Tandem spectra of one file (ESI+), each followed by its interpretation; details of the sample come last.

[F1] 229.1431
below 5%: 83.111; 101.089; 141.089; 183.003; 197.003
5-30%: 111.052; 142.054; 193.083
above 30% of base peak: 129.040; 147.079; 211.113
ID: Ion formula probably C12H21O4+. This scan alone may not settle the call. Some main peaks are unassigned, so the spectrum may be mixed. RT 5.7 min.

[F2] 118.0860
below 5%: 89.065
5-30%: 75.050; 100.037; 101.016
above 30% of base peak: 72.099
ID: Ion formula probably C5H12NO2+. Some main peaks are unassigned, so the spectrum may be mixed. RT 5.7 min.

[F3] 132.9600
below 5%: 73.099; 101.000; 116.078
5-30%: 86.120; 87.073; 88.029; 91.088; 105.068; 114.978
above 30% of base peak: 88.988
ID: Reads as inorganic or metal-containing ion. This scan alone may not settle the call. RT 5.7 min.

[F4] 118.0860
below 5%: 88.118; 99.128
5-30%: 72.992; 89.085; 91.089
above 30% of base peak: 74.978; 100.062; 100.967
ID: Ion formula probably C5H12NO2+. Some main peaks are unassigned, so the spectrum may be mixed. RT 5.6 min.

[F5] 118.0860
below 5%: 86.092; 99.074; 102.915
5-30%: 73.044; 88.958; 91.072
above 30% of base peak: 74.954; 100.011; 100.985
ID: Ion formula probably C5H12NO2+. Some main peaks are unassigned, so the spectrum may be mixed. RT 5.6 min.

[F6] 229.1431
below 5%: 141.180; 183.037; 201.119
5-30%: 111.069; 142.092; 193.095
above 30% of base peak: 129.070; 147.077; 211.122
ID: Ion formula probably C12H21O4+. This scan alone may not settle the call. Some main peaks are unassigned, so the spectrum may be mixed. RT 5.7 min.

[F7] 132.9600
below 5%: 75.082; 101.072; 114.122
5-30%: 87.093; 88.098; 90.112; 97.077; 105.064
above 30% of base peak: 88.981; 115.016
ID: Reads as inorganic or metal-containing ion. This scan alone may not settle the call. RT 5.6 min.

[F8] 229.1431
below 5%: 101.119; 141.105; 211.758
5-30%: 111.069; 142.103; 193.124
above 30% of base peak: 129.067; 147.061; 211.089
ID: Ion formula C12H21O4+; adduct and structure open. This scan alone may not settle the call. Some main peaks are unassigned, so the spectrum may be mixed. RT 5.7 min.

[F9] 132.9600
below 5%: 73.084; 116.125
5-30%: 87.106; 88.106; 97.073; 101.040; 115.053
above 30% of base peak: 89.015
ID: Reads as inorganic or metal-containing ion. This scan alone may not settle the call. RT 5.7 min.

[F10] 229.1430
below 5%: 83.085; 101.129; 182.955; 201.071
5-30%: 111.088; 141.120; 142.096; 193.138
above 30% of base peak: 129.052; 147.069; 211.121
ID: Ion formula C12H21O4+; adduct and structure open. This scan alone may not settle the call. Some main peaks are unassigned, so the spectrum may be mixed. RT 5.6 min.

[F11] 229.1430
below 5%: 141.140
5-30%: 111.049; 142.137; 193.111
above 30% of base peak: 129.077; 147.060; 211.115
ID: Ion formula C12H21O4+; adduct and structure open. This scan alone may not settle the call. Some main peaks are unassigned, so the spectrum may be mixed. RT 5.7 min.

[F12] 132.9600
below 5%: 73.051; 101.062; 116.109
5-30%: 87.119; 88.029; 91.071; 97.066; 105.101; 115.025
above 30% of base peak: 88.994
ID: Reads as inorganic or metal-containing ion. This scan alone may not settle the call. RT 5.7 min.

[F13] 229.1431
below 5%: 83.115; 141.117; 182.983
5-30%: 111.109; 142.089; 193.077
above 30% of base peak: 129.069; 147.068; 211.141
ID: Ion formula probably C12H21O4+. This scan alone may not settle the call. Some main peaks are unassigned, so the spectrum may be mixed. RT 5.6 min.

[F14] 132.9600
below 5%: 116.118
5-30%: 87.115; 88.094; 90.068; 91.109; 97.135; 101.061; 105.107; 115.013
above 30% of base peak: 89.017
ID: Reads as inorganic or metal-containing ion. This scan alone may not settle the call. RT 5.7 min.

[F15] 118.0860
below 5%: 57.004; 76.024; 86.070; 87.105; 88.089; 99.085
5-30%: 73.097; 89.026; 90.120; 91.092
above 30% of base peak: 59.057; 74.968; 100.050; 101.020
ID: Ion formula probably C5H12NO2+. Some main peaks are unassigned, so the spectrum may be mixed. RT 5.7 min.

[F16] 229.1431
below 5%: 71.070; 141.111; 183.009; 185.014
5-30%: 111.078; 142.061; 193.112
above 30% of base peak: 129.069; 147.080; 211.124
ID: Ion formula probably C12H21O4+. This scan alone may not settle the call. Some main peaks are unassigned, so the spectrum may be mixed. RT 5.6 min.

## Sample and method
Organism or sample type: Homo sapiens
Mass spectrometer: LTQ Orbitrap Velos (Thermo Scientific)
Preparation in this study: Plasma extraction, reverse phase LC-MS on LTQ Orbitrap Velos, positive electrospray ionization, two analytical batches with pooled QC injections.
Material: maternal plasma
Dataset: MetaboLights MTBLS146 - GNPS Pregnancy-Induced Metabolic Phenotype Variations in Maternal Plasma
